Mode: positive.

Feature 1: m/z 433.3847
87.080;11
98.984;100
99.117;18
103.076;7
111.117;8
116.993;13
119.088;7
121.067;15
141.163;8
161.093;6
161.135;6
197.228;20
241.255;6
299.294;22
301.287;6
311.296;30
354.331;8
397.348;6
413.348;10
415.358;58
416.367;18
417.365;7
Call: Small ions: 141.163 C10H21+, 111.117 C8H15+, 99.117 C7H15+, 87.080 C5H11O+. It comes off at 496 s.

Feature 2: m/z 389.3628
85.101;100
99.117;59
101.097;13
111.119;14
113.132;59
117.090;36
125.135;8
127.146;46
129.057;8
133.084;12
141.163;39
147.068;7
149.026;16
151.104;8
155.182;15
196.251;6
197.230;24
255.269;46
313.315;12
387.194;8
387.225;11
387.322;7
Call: Candidate ion formulas, none certain: C23H49O4+ (score 0.47, explains 44%). Small ions: 141.163 C10H21+, 113.132 C8H17+, 101.097 C6H13O+, 99.117 C7H15+, 85.101 C6H13+. It comes off at 501 s.

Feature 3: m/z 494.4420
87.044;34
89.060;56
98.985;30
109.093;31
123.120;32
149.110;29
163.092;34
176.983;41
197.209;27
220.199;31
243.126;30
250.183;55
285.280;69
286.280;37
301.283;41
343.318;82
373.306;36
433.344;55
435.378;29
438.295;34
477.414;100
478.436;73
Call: Neutral losses: NH3 to 477.414. Small ions: 89.060 C4H9O2+, 87.044 C4H7O2+. Possible markers: 89.060 (polyethylene glycol unit). It comes off at 489 s.

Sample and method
Organism: Homo sapiens
Mass spectrometer: maXis impact HD
Sample: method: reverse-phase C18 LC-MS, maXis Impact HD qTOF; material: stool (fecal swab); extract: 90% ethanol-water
Dataset: American Gut Phase 1 - Metabolomics
